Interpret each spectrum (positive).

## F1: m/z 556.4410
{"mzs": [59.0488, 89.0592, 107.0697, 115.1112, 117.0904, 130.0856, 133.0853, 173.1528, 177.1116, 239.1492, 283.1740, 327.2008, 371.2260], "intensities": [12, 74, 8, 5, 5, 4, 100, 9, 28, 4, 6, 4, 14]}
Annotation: [M+NH4]+ of C28H58O9; a weak lead is Octaethylene glycol monododecyl ether, CCCCCCCCCCCCOCCOCCOCCOCCOCCOCCOCCOCCO or something close to it. Likely class: Organooxygen compounds. Estimated probability 0.69. Eluted at 9.9 min.
Peak assignments: 371.2260 = C16H35O9+; 327.2008 = C14H31O8+; 283.1740 = C12H27O7+; 177.1116 = C8H17O4+; 173.1528 = C10H21O2+; 133.0853 = C6H13O3+; 117.0904 = C6H13O2+; 115.1112 = C7H15O+; 107.0697 = C4H11O3+; 89.0592 = C4H9O2+; 59.0488 = C3H7O+
Structure candidates for C28H58O9 [M+NH4]+, most likely first: 69% Octaethylene glycol monododecyl ether, CCCCCCCCCCCCOCCOCCOCCOCCOCCOCCOCCOCCO; 31% other

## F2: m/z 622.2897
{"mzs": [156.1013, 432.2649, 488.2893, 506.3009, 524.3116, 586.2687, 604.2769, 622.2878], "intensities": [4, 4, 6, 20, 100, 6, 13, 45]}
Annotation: Neutral losses: H2O to 604.2769, H3PO4 to 524.3116. Eluted at 9.4 min.

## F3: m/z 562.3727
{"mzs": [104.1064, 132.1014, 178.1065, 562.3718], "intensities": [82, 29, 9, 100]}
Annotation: [M+H]+ of C32H51NO7; a weak lead is LDGCC 22:6, CCC=CCC=CCC=CCC=CCC=CCC=CCCC(=O)OCC(O)COC(OCC[N+](C)(C)C)C(=O)[O-] or something close to it. Estimated probability 0.64. Eluted at 9.0 min.
Peak assignments: 562.3718 = precursor; 178.1065 = C7H16NO4+; 132.1014 = C6H14NO2+; 104.1064 = C5H14NO+
Structure candidates for C32H51NO7 [M+H]+, most likely first: 64% LDGCC 22:6, CCC=CCC=CCC=CCC=CCC=CCC=CCCC(=O)OCC(O)COC(OCC[N+](C)(C)C)C(=O)[O-]; 3% CCC=CCC=CCC=CCC=CCC=CCC=CCCC(=O)OC(CO)COC(OCC[N+](C)(C)C)C(=O)[O-] (in silico); 33% other

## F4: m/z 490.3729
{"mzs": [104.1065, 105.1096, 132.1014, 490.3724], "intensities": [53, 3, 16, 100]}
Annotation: Likely LDGCC 16:0, CCCCCCCCCCCCCCCC(=O)OCC(O)COC(OCC[N+](C)(C)C)C(=O)[O-] or a close isomer (C26H51NO7, [M+H]+). Estimated probability 0.84. Eluted at 9.3 min.
Peak assignments: 490.3724 = precursor; 132.1014 = C6H14NO2+; 104.1065 = C5H14NO+
Structure candidates for C26H51NO7 [M+H]+, most likely first: 84% LDGCC 16:0, CCCCCCCCCCCCCCCC(=O)OCC(O)COC(OCC[N+](C)(C)C)C(=O)[O-]; 16% other

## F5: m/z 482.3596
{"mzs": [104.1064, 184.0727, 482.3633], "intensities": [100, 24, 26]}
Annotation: Probably LPC O-16:0, C24H52NO6P, as [M+H]+. Estimated probability 0.84. Eluted at 9.6 min.
Peak assignments: 482.3633 = precursor; 184.0727 = C5H15NO4P+; 104.1064 = C5H14NO+

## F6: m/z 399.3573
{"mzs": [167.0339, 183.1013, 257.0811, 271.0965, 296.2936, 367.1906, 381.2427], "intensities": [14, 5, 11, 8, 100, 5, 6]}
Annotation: [M+H]+ of C23H46N2O3; a weak lead is pendecamaine, CCCCCCCCCCCCCCCC(=O)NCCC[N+](C)(C)CC(=O)[O-] or something close to it. A better scan would help confirm this. Estimated probability 0.64. Eluted at 9.2 min.
Peak assignments: 296.2936 = C19H38NO+; 183.1013 = C10H15O3+
Structure candidates for C23H46N2O3 [M+H]+, most likely first: 64% pendecamaine, CCCCCCCCCCCCCCCC(=O)NCCC[N+](C)(C)CC(=O)[O-]; 36% other

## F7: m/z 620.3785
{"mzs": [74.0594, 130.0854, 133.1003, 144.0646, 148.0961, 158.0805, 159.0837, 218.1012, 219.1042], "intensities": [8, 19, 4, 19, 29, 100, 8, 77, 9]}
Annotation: Fragments with one fitting formula: 158.0805 C7H12NO3+, 148.0961 C6H14NO3+, 144.0646 C6H10NO3+, 130.0854 C6H12NO2+, 74.0594 C3H8NO+. Eluted at 9.3 min.

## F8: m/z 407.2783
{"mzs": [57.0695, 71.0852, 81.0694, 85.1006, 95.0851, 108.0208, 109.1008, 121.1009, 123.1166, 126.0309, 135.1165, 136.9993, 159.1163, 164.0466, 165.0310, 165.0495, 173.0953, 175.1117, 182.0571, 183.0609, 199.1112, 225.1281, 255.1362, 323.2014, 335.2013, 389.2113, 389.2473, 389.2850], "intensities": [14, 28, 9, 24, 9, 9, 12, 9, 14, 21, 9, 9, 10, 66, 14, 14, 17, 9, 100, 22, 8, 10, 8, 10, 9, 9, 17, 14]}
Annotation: Likely formula C24H38O5 ([M+H]+, ion C24H39O5+). A better scan would help confirm this. Estimated probability 0.82. Eluted at 9.5 min.
Peak assignments: 199.1112 = C14H15O+; 182.0571 = C9H10O4+•; 175.1117 = C12H15O+; 173.0953 = C12H13O+; 164.0466 = C9H8O3+•; 159.1163 = C12H15+; 135.1165 = C10H15+; 126.0309 = C6H6O3+•; 123.1166 = C9H15+; 121.1009 = C9H13+; 109.1008 = C8H13+; 95.0851 = C7H11+; 85.1006 = C6H13+; 81.0694 = C6H9+; 71.0852 = C5H11+; 57.0695 = C4H9+

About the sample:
Source given for the study: environmental samples
Instrument: LTQ Orbitrap Elite
Sample metadata: setting: coastal pier, diel sampling; material: seawater dissolved organic matter; method: positive mode DDA LC-MS/MS, LTQ Orbitrap Elite; extract: PPL solid-phase extraction
Title: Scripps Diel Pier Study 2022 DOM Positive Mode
